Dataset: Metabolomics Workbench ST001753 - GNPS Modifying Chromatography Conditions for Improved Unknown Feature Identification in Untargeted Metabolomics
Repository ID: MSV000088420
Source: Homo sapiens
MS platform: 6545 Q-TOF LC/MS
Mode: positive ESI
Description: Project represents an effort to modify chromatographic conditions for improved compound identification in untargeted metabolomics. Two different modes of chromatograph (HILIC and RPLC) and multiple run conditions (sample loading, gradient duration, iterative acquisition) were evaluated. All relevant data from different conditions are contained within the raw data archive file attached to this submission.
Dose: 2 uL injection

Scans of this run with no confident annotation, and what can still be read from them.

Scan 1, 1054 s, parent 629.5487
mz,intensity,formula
57.0700,5,C4H9+
79.0536,3,C6H7+
85.1008,9,C6H13+
97.1014,16,C7H13+
111.1132,3,
133.0847,3,
133.1008,7,C10H13+
203.1803,3,C15H23+
289.2518,3,C20H33O+
343.3122,4,
346.2818,3,
416.2490,6,
610.9650,2,
629.5485,100,C41H73O4+ precursor
Assignment: Ion formula probably C41H73O4+. Estimated probability 0.57.
Chance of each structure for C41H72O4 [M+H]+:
- CCCCCCC1CCC(C(=O)OC2CCC(C(C)(C)C3CCC(OC(=O)C4CCC(CCCCCC)CC4)CC3)CC2)CC1: 10%
- other: 90%

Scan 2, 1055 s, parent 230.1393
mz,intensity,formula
42.0335,1,C2H4N+
45.0572,1,
82.0646,15,C5H8N+
82.0928,1,
101.0769,1,
107.0580,2,
108.9629,2,
124.0861,25,C6H10N3+
124.1202,1,
127.9761,4,
149.0830,1,
157.1173,6,
213.1167,1,
230.1394,100,C12H16N5+ precursor
Assignment: Composition C12H16N5+; not identified further. Class: Diazines. This scan alone may not settle the call. Estimated probability 0.94.

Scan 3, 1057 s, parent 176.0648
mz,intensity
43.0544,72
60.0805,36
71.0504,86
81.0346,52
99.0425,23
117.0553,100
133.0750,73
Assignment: Unassigned.
